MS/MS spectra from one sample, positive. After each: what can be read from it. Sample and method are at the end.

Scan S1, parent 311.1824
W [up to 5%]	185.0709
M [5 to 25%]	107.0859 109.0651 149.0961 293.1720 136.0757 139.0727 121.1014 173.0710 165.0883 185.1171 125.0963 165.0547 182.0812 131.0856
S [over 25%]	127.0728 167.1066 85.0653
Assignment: Small ions: 136.0757 C8H10NO+, 131.0856 C10H11+, 125.0963 C8H13O+, 121.1014 C9H13+, 109.0651 C7H9O+, 107.0859 C8H11+, 85.0653 C5H9O+. Elutes at 7.5 min.

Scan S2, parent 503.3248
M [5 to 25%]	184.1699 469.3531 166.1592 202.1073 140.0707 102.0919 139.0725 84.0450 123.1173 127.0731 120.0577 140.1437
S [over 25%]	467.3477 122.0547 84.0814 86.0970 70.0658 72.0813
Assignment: Small ions: 166.1592 C11H20N+, 140.1437 C9H18N+, 140.0707 C7H10NO2+, 123.1173 C9H15+, 102.0919 C5H12NO+, 86.0970 C5H12N+, 84.0814 C5H10N+, 84.0450 C4H6NO+, 72.0813 C4H10N+, 70.0658 C4H8N+. Commonly read as 86.0970 (leucine or isoleucine immonium), 84.0814 (lysine or pipecolate immonium), 84.0450 (glutamate or glutamine fragment), though other structures fit. Elutes at 7.6 min.

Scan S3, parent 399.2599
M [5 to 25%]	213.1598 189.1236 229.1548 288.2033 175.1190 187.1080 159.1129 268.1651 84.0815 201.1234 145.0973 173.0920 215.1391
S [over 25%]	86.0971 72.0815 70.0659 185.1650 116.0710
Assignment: Tentative composition C19H35N4O5+. This scan alone may not settle the call. Elutes at 7.7 min.
Peak assignments: 229.1548 C11H21N2O3+ | 215.1391 C10H19N2O3+ | 213.1598 C11H21N2O2+ | 201.1234 C9H17N2O3+ | 189.1236 C8H17N2O3+ | 187.1080 C8H15N2O3+ | 185.1650 C10H21N2O+ | 175.1190 C6H15N4O2+ | 173.0920 C7H13N2O3+ | 159.1129 C7H15N2O2+ | 145.0973 C6H13N2O2+ | 116.0710 C5H10NO2+ | 86.0971 C5H12N+ | 84.0815 C5H10N+ | 72.0815 C4H10N+ | 70.0659 C4H8N+

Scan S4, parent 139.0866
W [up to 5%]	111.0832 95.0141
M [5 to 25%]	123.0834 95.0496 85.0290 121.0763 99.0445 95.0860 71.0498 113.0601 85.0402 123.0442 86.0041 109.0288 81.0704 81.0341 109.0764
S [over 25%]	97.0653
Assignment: Tentative composition C7H11N2O+. Elutes at 7.5 min.
Peak assignments: 121.0763 C7H9N2+ loss of H2O | 109.0764 C6H9N2+ loss of CH2O | 97.0653 C6H9O+ loss of CH2N2 | 95.0496 C6H7O+ loss of CH4N2 | 85.0402 C3H5N2O+ loss of C4H6 | 81.0704 C6H9+ loss of CH2N2O | 81.0341 C5H5O+ loss of C2H6N2 | 71.0498 C4H7O+ loss of C3H4N2

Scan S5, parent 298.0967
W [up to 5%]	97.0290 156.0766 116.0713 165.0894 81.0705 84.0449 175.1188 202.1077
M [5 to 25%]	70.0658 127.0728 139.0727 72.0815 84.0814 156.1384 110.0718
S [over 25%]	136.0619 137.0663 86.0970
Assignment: Likely 5'-methylthioadenosine, CSCC1OC(n2cnc3c(N)ncnc32)C(O)C1O (C11H15N5O3S, [M+H]+). Likely class: 5'-deoxyribonucleosides. Elutes at 7.7 min.
Possible structures for C11H15N5O3S [M+H]+ (probability): 5'-methylthioadenosine, CSCC1OC(n2cnc3c(N)ncnc32)C(O)C1O 84% | none of these 16%
Peak assignments: 136.0619 C5H6N5+ protonated adenine | 110.0718 C5H8N3+ | 97.0290 C5H5O2+ | 86.0970 C5H12N+ | 84.0814 C5H10N+ | 72.0815 C4H10N+ | 70.0658 C4H8N+

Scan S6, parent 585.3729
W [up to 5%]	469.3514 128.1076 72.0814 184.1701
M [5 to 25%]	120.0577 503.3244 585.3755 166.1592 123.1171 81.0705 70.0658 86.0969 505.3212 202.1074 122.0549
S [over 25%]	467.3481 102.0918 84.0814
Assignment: Tentative composition C30H53N2O9+. This scan alone may not settle the call. Elutes at 7.7 min.
Peak assignments: 585.3755 C30H53N2O9+ precursor | 503.3244 C26H47O9+ loss of C4H6N2 | 467.3481 C26H47N2O5+ | 202.1074 C9H16NO4+ | 166.1592 C11H20N+ | 128.1076 C7H14NO+ | 123.1171 C9H15+ | 120.0577 C8H8O+• | 102.0918 C5H12NO+ | 86.0969 C5H12N+ | 84.0814 C5H10N+ | 81.0705 C6H9+ | 70.0658 C4H8N+

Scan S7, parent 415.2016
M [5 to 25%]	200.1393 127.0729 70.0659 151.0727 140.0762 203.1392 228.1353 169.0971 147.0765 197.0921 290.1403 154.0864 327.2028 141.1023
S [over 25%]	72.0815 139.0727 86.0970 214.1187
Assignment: Small ions: 154.0864 C8H12NO2+, 147.0765 C5H11N2O3+, 141.1023 C7H13N2O+, 86.0970 C5H12N+, 72.0815 C4H10N+, 70.0659 C4H8N+. Commonly read as 86.0970 (leucine or isoleucine immonium), 70.0659 (proline immonium), though other structures fit. Elutes at 7.6 min.

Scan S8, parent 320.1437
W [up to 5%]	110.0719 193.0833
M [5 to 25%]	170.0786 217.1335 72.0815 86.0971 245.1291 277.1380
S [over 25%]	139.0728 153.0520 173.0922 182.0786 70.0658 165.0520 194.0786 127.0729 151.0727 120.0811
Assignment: Small ions: 173.0922 C7H13N2O3+, 120.0811 C8H10N+, 86.0971 C5H12N+, 72.0815 C4H10N+, 70.0658 C4H8N+. Commonly read as 120.0811 (phenylalanine immonium), 70.0658 (proline immonium), though other structures fit. Elutes at 7.5 min.

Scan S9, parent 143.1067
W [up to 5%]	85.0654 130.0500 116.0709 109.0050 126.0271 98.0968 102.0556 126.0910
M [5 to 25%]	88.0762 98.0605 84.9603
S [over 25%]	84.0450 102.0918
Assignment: Composition C8H15O2+; not identified further. This scan alone may not settle the call. Some main peaks are unassigned, so the spectrum may be mixed. Elutes at 7.6 min.

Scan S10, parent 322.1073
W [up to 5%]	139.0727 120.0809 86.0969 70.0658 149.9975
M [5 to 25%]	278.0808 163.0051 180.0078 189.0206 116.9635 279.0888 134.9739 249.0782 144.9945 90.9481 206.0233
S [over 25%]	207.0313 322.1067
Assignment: Probably not a sample metabolite as such: iron adduct ion, FeC12H26O6+. Elutes at 7.5 min.

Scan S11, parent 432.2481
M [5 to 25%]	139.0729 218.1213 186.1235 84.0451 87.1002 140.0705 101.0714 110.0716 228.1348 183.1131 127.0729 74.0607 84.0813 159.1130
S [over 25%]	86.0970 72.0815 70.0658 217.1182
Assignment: Small ions: 159.1130 C7H15N2O2+, 140.0705 C7H10NO2+, 110.0716 C5H8N3+, 101.0714 C4H9N2O+, 86.0970 C5H12N+, 84.0813 C5H10N+, 84.0451 C4H6NO+, 74.0607 C3H8NO+, 72.0815 C4H10N+, 70.0658 C4H8N+. Commonly read as 86.0970 (leucine or isoleucine immonium), 70.0658 (proline immonium), though other structures fit. Elutes at 7.5 min.

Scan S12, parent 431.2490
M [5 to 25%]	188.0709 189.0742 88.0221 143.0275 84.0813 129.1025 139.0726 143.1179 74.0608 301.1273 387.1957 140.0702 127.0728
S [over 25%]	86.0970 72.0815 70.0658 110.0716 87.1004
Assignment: Likely formula C19H34N4O7 ([M+H]+, ion C19H35N4O7+). This scan alone may not settle the call. Elutes at 7.6 min.
Peak assignments: 301.1273 C12H19N3O6+• | 188.0709 C11H10NO2+ | 143.1179 C7H15N2O+ | 140.0702 C7H10NO2+ | 139.0726 C3H11N2O4+ | 129.1025 C6H13N2O+ | 110.0716 C5H8N3+ | 86.0970 C5H12N+ | 84.0813 C5H10N+ | 74.0608 C3H8NO+ | 72.0815 C4H10N+ | 70.0658 C4H8N+

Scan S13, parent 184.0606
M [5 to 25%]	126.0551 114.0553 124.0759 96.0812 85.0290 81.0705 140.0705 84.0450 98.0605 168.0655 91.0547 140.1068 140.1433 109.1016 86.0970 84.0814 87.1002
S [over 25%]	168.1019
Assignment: Composition C8H10NO4+; not identified further. This scan alone may not settle the call. Elutes at 7.6 min.
Peak assignments: 140.0705 C7H10NO2+ loss of CO2 | 126.0551 C6H8NO2+ loss of C2H2O2 | 114.0553 C5H8NO2+ loss of C3H2O2 | 98.0605 C5H8NO+ loss of C3H2O3 | 96.0812 C6H10N+ loss of C2O4 | 91.0547 C7H7+ loss of CH3NO4 | 85.0290 C4H5O2+ loss of C4H5NO2 | 84.0814 C5H10N+ loss of C3O4 | 84.0450 C4H6NO+ | 81.0705 C6H9+

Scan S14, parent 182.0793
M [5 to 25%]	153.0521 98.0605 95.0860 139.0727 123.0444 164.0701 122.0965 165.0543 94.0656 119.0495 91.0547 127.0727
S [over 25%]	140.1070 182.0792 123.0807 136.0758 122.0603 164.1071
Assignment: Tentative composition C7H13NNaO3+. This scan alone may not settle the call. Elutes at 7.5 min.

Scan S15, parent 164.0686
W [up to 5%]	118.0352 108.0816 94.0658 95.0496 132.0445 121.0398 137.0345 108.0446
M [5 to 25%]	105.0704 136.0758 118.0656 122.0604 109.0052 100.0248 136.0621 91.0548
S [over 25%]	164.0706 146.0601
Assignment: Likely formula C9H9NO2 ([M+H]+, ion C9H10NO2+). Elutes at 7.7 min.
Peak assignments: 164.0706 C9H10NO2+ precursor | 146.0601 C9H8NO+ loss of H2O | 136.0758 C8H10NO+ loss of CO | 132.0445 C8H6NO+ loss of CH4O | 122.0604 C7H8NO+ loss of C2H2O | 118.0656 C8H8N+ loss of CH2O2 | 108.0816 C7H10N+ loss of C2O2 | 108.0446 C6H6NO+ loss of C3H4O | 105.0704 C8H9+ loss of CHNO2 | 95.0496 C6H7O+ loss of C3H3NO | 94.0658 C6H8N+ loss of C3H2O2 | 91.0548 C7H7+ loss of C2H3NO2

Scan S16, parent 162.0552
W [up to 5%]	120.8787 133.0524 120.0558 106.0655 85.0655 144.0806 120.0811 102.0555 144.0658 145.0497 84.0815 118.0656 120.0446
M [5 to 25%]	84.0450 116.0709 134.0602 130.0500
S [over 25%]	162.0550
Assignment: Tentative composition C9H8NO2+. Elutes at 7.7 min.

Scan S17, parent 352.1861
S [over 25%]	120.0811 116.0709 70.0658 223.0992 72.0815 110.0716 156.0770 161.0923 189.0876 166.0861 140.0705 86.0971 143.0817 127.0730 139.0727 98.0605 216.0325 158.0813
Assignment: Likely formula C17H25N3O5 ([M+H]+, ion C17H26N3O5+). Elutes at 7.5 min.
Peak assignments: 223.0992 C15H13NO+• | 189.0876 C7H13N2O4+ | 166.0861 C9H12NO2+ | 161.0923 C6H13N2O3+ | 158.0813 C7H12NO3+ | 156.0770 C6H10N3O2+ | 143.0817 C6H11N2O2+ | 140.0705 C7H10NO2+ | 120.0811 C8H10N+ | 116.0709 C5H10NO2+ | 110.0716 C5H8N3+ | 98.0605 C5H8NO+ | 86.0971 C5H12N+ | 72.0815 C4H10N+ | 70.0658 C4H8N+

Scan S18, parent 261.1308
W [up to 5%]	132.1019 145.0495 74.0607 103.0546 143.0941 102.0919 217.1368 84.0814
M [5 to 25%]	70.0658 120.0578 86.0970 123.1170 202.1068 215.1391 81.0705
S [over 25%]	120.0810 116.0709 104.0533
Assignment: Small ions: 123.1170 C9H15+, 120.0810 C8H10N+, 116.0709 C5H10NO2+, 86.0970 C5H12N+, 81.0705 C6H9+. Commonly read as 120.0810 (phenylalanine immonium), though other structures fit. Elutes at 7.7 min.

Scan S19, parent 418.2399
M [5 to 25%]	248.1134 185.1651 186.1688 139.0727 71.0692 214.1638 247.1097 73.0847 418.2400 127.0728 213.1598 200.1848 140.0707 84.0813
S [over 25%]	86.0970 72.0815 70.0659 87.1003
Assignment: Small ions: 140.0707 C7H10NO2+, 86.0970 C5H12N+, 84.0813 C5H10N+, 72.0815 C4H10N+. Commonly read as 86.0970 (leucine or isoleucine immonium), though other structures fit. Elutes at 7.6 min.

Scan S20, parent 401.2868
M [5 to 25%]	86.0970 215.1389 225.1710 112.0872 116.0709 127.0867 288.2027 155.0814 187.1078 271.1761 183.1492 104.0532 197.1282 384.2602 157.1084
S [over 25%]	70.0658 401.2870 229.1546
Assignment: Likely formula C18H36N6O4 ([M+H]+, ion C18H37N6O4+). Likely class: Polypeptides. Elutes at 7.6 min.
Possible structures for C18H36N6O4 [M+H]+ (probability): Arg-Ile-Ile, CCC(C)C(NC(=O)C(NC(=O)C(N)CCCN=C(N)N)C(C)CC)C(=O)O 8% | Arg-Ile-Leu, CCC(C)C(NC(=O)C(N)CCCN=C(N)N)C(=O)NC(CC(C)C)C(=O)O 4% | Arg-Leu-Ile, CCC(C)C(NC(=O)C(CC(C)C)NC(=O)C(N)CCCN=C(N)N)C(=O)O 4% | none of these 84%
Peak assignments: 401.2870 C18H37N6O4+ precursor | 384.2602 C18H34N5O4+ loss of NH3 | 288.2027 C12H26N5O3+ | 271.1761 C12H23N4O3+ | 229.1546 C11H21N2O3+ | 225.1710 C11H21N4O+ | 215.1389 C10H19N2O3+ | 197.1282 C10H17N2O2+ | 187.1078 C8H15N2O3+ | 183.1492 C10H19N2O+ | 157.1084 C6H13N4O+ | 155.0814 C7H11N2O2+ | 127.0867 C6H11N2O+ | 116.0709 C5H10NO2+ | 112.0872 C5H10N3+ | 86.0970 C5H12N+ | 70.0658 C4H8N+

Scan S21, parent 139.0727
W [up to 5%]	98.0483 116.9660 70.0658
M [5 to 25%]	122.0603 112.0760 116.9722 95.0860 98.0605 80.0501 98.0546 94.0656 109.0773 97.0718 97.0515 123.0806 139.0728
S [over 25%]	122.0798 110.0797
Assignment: Tentative composition C4H7N6+. This scan alone may not settle the call. Some main peaks are unassigned, so the spectrum may be mixed. Elutes at 7.6 min.

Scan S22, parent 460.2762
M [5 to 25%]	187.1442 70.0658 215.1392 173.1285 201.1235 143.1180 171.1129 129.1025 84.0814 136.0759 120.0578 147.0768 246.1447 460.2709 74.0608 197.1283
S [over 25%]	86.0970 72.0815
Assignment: Likely formula C20H37N5O7 ([M+H]+, ion C20H38N5O7+). This scan alone may not settle the call. Elutes at 7.7 min.
Peak assignments: 246.1447 C10H20N3O4+ | 215.1392 C10H19N2O3+ | 201.1235 C9H17N2O3+ | 197.1283 C10H17N2O2+ | 187.1442 C9H19N2O2+ | 173.1285 C8H17N2O2+ | 171.1129 C8H15N2O2+ | 147.0768 C5H11N2O3+ | 143.1180 C7H15N2O+ | 136.0759 C8H10NO+ | 129.1025 C6H13N2O+ | 86.0970 C5H12N+ | 84.0814 C5H10N+ | 74.0608 C3H8NO+ | 72.0815 C4H10N+ | 70.0658 C4H8N+

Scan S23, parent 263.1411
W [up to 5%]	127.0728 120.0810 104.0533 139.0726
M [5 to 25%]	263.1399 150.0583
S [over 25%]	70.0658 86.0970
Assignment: Likely formula C11H22N2O3S ([M+H]+, ion C11H23N2O3S+). Elutes at 7.5 min.
Possible structures for C11H22N2O3S [M+H]+ (probability): Leu-met, CSCCC(NC(=O)C(N)CC(C)C)C(=O)O 17% | H-Ile-Met-OH, CCC(C)C(N)C(=O)NC(CCSC)C(=O)O 7% | none of these 76%
Peak assignments: 263.1399 C11H23N2O3S+ precursor | 150.0583 C5H12NO2S+ | 86.0970 C5H12N+ | 70.0658 C4H8N+

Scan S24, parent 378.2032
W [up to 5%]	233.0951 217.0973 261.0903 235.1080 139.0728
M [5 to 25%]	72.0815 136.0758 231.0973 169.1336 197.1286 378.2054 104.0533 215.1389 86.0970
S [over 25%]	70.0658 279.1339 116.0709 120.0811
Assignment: Likely formula C19H27N3O5 ([M+H]+, ion C19H28N3O5+). This scan alone may not settle the call. Elutes at 7.7 min.
Possible structures for C19H27N3O5 [M+H]+ (probability): Val-Tyr-Pro, CC(C)C(N)C(=O)NC(Cc1ccc(O)cc1)C(=O)N1CCCC1C(=O)O 20% | Tyr-Val-Pro, CC(C)C(NC(=O)C(N)Cc1ccc(O)cc1)C(=O)N1CCCC1C(=O)O 14% | none of these 66%
Peak assignments: 378.2054 C19H28N3O5+ precursor | 279.1339 C14H19N2O4+ loss of C5H9NO | 231.0973 C9H15N2O5+ | 217.0973 C12H13N2O2+ | 215.1389 C10H19N2O3+ | 197.1286 C10H17N2O2+ | 169.1336 C9H17N2O+ | 136.0758 C8H10NO+ | 120.0811 C8H10N+ | 116.0709 C5H10NO2+ | 86.0970 C5H12N+ | 72.0815 C4H10N+ | 70.0658 C4H8N+

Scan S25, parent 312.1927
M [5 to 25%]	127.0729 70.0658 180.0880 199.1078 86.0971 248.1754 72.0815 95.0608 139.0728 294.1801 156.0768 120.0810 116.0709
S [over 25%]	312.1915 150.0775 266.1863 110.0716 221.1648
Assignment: Likely formula C15H25N3O4 ([M+H]+, ion C15H26N3O4+). This scan alone may not settle the call. Elutes at 7.6 min.
Possible structures for C15H25N3O4 [M+H]+ (probability): Val-pro-pro, CC(C)C(N)C(=O)N1CCCC1C(=O)N1CCCC1C(=O)O 13% | Pro-Val-Pro, CC(C)C(NC(=O)C1CCCN1)C(=O)N1CCCC1C(=O)O 10% | none of these 77%
Peak assignments: 312.1915 C15H26N3O4+ precursor | 266.1863 C14H24N3O2+ loss of CH2O2 | 248.1754 C14H22N3O+ loss of CH2O2 + H2O | 221.1648 C13H21N2O+ loss of C2H5NO3 | 199.1078 C9H15N2O3+ | 156.0768 C6H10N3O2+ | 120.0810 C8H10N+ | 116.0709 C5H10NO2+ | 110.0716 C5H8N3+ | 95.0608 C5H7N2+ | 86.0971 C5H12N+ | 72.0815 C4H10N+ | 70.0658 C4H8N+

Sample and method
Species named by the depositors: Streptomyces
Mass spectrometer: Q Exactive
This injection: extract: methanol
Study: Comparative genomics metabolomics analysis of Streptomyces species
Repository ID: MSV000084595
